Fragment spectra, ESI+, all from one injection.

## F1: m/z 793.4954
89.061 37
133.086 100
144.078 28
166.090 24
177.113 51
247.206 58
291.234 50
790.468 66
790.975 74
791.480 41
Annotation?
Fragments with one fitting formula: 89.061 C4H9O2+. Commonly read as 89.061 (polyethylene glycol unit), though other structures fit. It comes off at 6.9 min.

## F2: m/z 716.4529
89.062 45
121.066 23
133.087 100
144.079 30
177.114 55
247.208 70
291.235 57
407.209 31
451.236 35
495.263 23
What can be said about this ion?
Fragments with one fitting formula: 89.062 C4H9O2+. Commonly read as 89.062 (polyethylene glycol unit), though other structures fit. It comes off at 6.9 min.

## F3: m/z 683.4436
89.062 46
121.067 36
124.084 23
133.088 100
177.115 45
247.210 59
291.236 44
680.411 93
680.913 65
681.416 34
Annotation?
Best ion formula, uncertain: C35H64NaO11+. This scan alone may not settle the call. It comes off at 6.9 min.

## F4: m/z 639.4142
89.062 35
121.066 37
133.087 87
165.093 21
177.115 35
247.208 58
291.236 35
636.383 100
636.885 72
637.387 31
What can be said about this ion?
Best ion formula, uncertain: C33H60NaO10+. This scan alone may not settle the call. It comes off at 7.0 min.

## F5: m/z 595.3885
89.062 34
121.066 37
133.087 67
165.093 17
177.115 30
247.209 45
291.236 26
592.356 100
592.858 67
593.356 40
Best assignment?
Best ion formula, uncertain: C31H56NaO9+. This scan alone may not settle the call. It comes off at 7.0 min.

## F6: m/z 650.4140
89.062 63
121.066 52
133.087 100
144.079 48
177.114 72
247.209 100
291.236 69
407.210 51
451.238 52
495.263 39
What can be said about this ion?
Fragments with one fitting formula: 89.062 C4H9O2+. Commonly read as 89.062 (polyethylene glycol unit), though other structures fit. It comes off at 7.0 min.

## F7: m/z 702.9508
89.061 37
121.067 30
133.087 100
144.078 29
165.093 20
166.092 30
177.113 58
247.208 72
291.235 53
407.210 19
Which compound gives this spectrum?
Fragments with one fitting formula: 89.061 C4H9O2+. Commonly read as 89.061 (polyethylene glycol unit), though other structures fit. It comes off at 7.0 min.

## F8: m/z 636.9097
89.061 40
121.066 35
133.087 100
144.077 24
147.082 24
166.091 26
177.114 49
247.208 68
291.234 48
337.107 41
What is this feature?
Fragments with one fitting formula: 89.061 C4H9O2+. Commonly read as 89.061 (polyethylene glycol unit), though other structures fit. It comes off at 7.1 min.

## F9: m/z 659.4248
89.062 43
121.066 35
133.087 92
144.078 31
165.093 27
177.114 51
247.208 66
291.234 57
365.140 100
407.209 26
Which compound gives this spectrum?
Fragments with one fitting formula: 89.062 C4H9O2+. Commonly read as 89.062 (polyethylene glycol unit), though other structures fit. It comes off at 7.1 min.

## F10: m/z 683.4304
89.060 2 C4H9O2+
133.086 5 C6H13O3+
177.114 2 C8H17O4+
247.206 2
291.233 2 C19H31O2+
365.139 2
366.142 1
680.404 3
680.904 3
683.432 100 C35H64NaO11+ precursor
Which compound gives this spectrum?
[M+Na]+ of C35H64O11; best candidate, uncertain: CCCCCCCCCc1ccc(OCCOCCOCCOCCOCCOCCOCCOCCOCCOCCO)cc1. This scan alone may not settle the call. It comes off at 7.1 min.
Structure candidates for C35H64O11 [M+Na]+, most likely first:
  CCCCCCCCCc1ccc(OCCOCCOCCOCCOCCOCCOCCOCCOCCOCCO)cc1 (0.53)
  not listed (0.47)

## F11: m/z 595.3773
89.061 2
121.065 2 C8H9O+
133.086 4
144.077 1
177.111 1
247.206 2
592.348 4
592.848 2
593.352 2
595.378 100 C31H56NaO9+ precursor
Identity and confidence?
Best ion formula, uncertain: C31H56NaO9+. Another ion of the same compound would help confirm this. It comes off at 7.1 min.

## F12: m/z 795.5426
89.061 1 C4H9O2+
133.085 2 C6H13O3+
177.113 1 C8H17O4+
793.526 2
793.982 1
795.544 100 C39H80NaO14+ precursor
Annotation?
C39H80NaO14+; most likely C39H80O14 as [M+Na]+. No structure assigned. Another ion of the same compound would help confirm this. It comes off at 7.2 min.

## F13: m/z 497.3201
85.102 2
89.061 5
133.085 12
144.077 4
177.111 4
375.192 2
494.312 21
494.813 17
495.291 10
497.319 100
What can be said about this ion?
Fragments with one fitting formula: 89.061 C4H9O2+, 85.102 C6H13+. Commonly read as 89.061 (polyethylene glycol unit), though other structures fit. It comes off at 7.2 min.

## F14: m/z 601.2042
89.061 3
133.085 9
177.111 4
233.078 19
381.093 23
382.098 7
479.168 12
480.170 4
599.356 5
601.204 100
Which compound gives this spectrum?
Fragments with one fitting formula: 89.061 C4H9O2+. It comes off at 7.2 min.

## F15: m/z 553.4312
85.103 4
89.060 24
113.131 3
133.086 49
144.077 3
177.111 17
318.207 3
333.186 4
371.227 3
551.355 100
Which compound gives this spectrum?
C29H61O9+; most likely C29H60O9 as [M+H]+. No structure assigned. It comes off at 7.3 min.

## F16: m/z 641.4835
85.103 8 C6H13+
89.060 56 C4H9O2+
133.086 100 C6H13O3+
134.088 8
177.112 46 C8H17O4+
221.138 11 C10H21O5+
459.277 9 C20H43O11+
638.366 6
638.410 7
639.408 65
What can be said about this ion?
C33H69O11+; most likely C33H68O11 as [M+H]+. No structure assigned. Class: Organooxygen compounds. This scan alone may not settle the call. It comes off at 7.3 min.
Structure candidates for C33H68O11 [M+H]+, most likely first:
  C13-Alcohol-10-ethoxylate, CCCCCCCCCCCCCOCCOCCOCCOCCOCCOCCOCCOCCOCCOCCO (0.27)
  not listed (0.73)

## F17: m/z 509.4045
85.103 8 C6H13+
89.060 52
133.085 47
134.089 7
144.073 6
177.111 23
221.138 5
327.201 8 C14H31O8+
333.188 5
507.330 100
What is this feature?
Best ion formula, uncertain: C27H57O8+. It comes off at 7.3 min.
Structure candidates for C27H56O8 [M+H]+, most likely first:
  CCCCCCCCCCCCCOCCOCCOCCOCCOCCOCCOCCO (0.21)
  CC(C)CCCCCCCCCCOCCOCCOCCOCCOCCOCCOCCO (0.04)
  not listed (0.75)

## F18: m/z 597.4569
85.101 11 C6H13+
89.060 57 C4H9O2+
133.085 100 C6H13O3+
149.060 9 C9H9O2+
163.075 8 C10H11O2+
177.112 40 C8H17O4+
221.138 10 C10H21O5+
381.094 15
479.166 10
595.379 49
What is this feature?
C31H65O10+; most likely C31H64O10 as [M+H]+. No structure assigned. Class: Organooxygen compounds. This scan alone may not settle the call. It comes off at 7.3 min.
Structure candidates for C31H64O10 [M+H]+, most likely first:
  CCCCCCCCCCCCCOCCOCCOCCOCCOCCOCCOCCOCCOCCO (0.23)
  CC(C)CCCCCCCCCCOCCOCCOCCOCCOCCOCCOCCOCCOCCO (0.04)
  CCCCCCCCCCC(C)COCCOCCOCCOCCOCCOCCOCCOCCOCCO (0.03)
  not listed (0.70)

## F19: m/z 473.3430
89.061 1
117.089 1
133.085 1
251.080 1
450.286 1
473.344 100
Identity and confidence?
C24H50NaO7+; most likely C24H50O7 as [M+Na]+. No structure assigned. This scan alone may not settle the call. It comes off at 7.3 min.
Structure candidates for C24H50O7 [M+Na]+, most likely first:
  Hexaethylene glycol monododecyl ether, CCCCCCCCCCCCOCCOCCOCCOCCOCCOCCO (0.33)
  not listed (0.67)

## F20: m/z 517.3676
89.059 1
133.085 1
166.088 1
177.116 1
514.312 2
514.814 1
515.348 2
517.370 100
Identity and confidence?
Best ion formula, uncertain: C26H54NaO8+. Another ion of the same compound would help confirm this. It comes off at 7.3 min.

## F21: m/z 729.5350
87.046 10 C4H7O2+
89.061 49 C4H9O2+
113.132 9 C8H17+
127.149 9 C9H19+
133.085 100 C6H13O3+
177.112 58 C8H17O4+
183.210 16 C13H27+
221.136 10 C10H21O5+
315.292 10 C19H39O3+
727.454 9
What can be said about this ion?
[M+H]+ of C37H76O13; a weak lead is CCCCCCCCCCCCCOCCOCCOCCOCCOCCOCCOCCOCCOCCOCCOCCOCCO or something close to it. Class: Organooxygen compounds. It comes off at 7.4 min.
Structure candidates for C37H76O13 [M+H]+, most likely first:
  CCCCCCCCCCCCCOCCOCCOCCOCCOCCOCCOCCOCCOCCOCCOCCOCCO (0.36)
  CC(C)CCCCCCCCCCOCCOCCOCCOCCOCCOCCOCCOCCOCCOCCOCCOCCO (0.06)
  CCCCCCC(CCCCC)COCCOCCOCCOCCOCCOCCOCCOCCOCCOCCOCCOCCO (0.05)
  CCCCCCCC(CCCCC)OCCOCCOCCOCCOCCOCCOCCOCCOCCOCCOCCOCCO (0.04)
  not listed (0.49)

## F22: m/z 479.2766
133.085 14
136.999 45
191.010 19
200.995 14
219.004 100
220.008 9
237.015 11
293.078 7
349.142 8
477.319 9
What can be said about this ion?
Ranked ion formulas (unconfirmed): C23H44O8P+ (score 0.30, explains 92%). It comes off at 7.4 min.

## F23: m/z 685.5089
85.103 10 C6H13+
89.060 49 C4H9O2+
113.133 6 C8H17+
117.092 8 C6H13O2+
127.149 9 C9H19+
133.086 100 C6H13O3+
134.089 10
177.111 41 C8H17O4+
183.210 18 C13H27+
683.432 6
Annotation?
C35H73O12+; most likely C35H72O12 as [M+H]+. No structure assigned. Class: Organooxygen compounds. It comes off at 7.4 min.
Structure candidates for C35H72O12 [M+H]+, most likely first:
  CCCCCCCCCCCCCOCCOCCOCCOCCOCCOCCOCCOCCOCCOCCOCCO (0.42)
  CC(C)CCCCCCCCCCOCCOCCOCCOCCOCCOCCOCCOCCOCCOCCOCCO (0.05)
  not listed (0.53)

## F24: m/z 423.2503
134.984 13 C3H4O4P+
152.994 47 C3H6O5P+
162.978 35 C4H4O5P+
180.989 100 C4H6O6P+
181.992 5
199.000 14 C4H8O7P+
237.052 4 C8H14O6P+
What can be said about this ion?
[M+H]+ of C20H39O7P; best candidate, uncertain: dibutyl 2-dibutoxyphosphorylbutanedioate, CCCCOC(=O)CC(C(=O)OCCCC)P(=O)(OCCCC)OCCCC. This scan alone may not settle the call. It comes off at 7.5 min.
Structure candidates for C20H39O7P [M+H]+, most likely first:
  dibutyl 2-dibutoxyphosphorylbutanedioate, CCCCOC(=O)CC(C(=O)OCCCC)P(=O)(OCCCC)OCCCC (0.57)
  not listed (0.43)

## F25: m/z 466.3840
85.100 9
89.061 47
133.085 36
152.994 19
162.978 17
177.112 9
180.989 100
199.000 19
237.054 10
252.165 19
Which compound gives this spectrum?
Fragments with one fitting formula: 89.061 C4H9O2+, 85.100 C6H13+. Commonly read as 89.061 (polyethylene glycol unit), though other structures fit. It comes off at 7.5 min.

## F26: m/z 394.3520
85.101 33 C6H13+
89.060 76
133.086 100
148.036 14
151.093 27
159.117 15 C12H15+
177.112 18
195.121 58 C8H19O5+
230.154 15
377.326 28 C21H45O5+
Annotation?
C21H48NO5+; most likely C21H44O5 as [M+NH4]+. No structure assigned. Class: Organooxygen compounds. This scan alone may not settle the call. It comes off at 7.5 min.
Structure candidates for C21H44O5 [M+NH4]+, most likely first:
  2-[2-[2-(2-tridecoxyethoxy)ethoxy]ethoxy]ethanol, CCCCCCCCCCCCCOCCOCCOCCOCCO (0.12)
  2-[2-[2-(2-tridecan-7-yloxyethoxy)ethoxy]ethoxy]ethanol, CCCCCCC(CCCCCC)OCCOCCOCCOCCO (0.06)
  CCCCCCCCCCCC(C)OCCOCCOCCOCCO (in silico) (0.04)
  not listed (0.78)

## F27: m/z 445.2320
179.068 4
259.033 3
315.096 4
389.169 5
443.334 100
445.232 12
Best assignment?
Best ion formula, uncertain: C20H39NaO7P+. Some main peaks are unassigned, so the spectrum may be mixed. It comes off at 7.6 min.

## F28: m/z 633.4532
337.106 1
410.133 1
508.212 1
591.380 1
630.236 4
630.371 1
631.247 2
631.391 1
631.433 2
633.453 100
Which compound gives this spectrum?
Best ion formula, uncertain: C32H66NaO10+. Another ion of the same compound would help confirm this. It comes off at 7.7 min.

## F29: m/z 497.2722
89.060 3 C4H9O2+
133.086 8 C6H13O3+
177.116 3
283.176 4 C12H27O7+
367.133 3 C16H24NaO8+
367.205 3 C18H32NaO6+
395.205 5
441.208 10 C20H34NaO9+
495.311 5
497.271 100 C24H42NaO9+ precursor
What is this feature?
Best ion formula, uncertain: C24H42NaO9+. This scan alone may not settle the call. It comes off at 7.7 min.

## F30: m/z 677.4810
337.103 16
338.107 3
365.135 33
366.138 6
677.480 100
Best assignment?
Best ion formula, uncertain: C34H70NaO11+. Another ion of the same compound would help confirm this. It comes off at 7.8 min.

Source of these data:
Source: Homo sapiens
Instrument: maXis
Preparation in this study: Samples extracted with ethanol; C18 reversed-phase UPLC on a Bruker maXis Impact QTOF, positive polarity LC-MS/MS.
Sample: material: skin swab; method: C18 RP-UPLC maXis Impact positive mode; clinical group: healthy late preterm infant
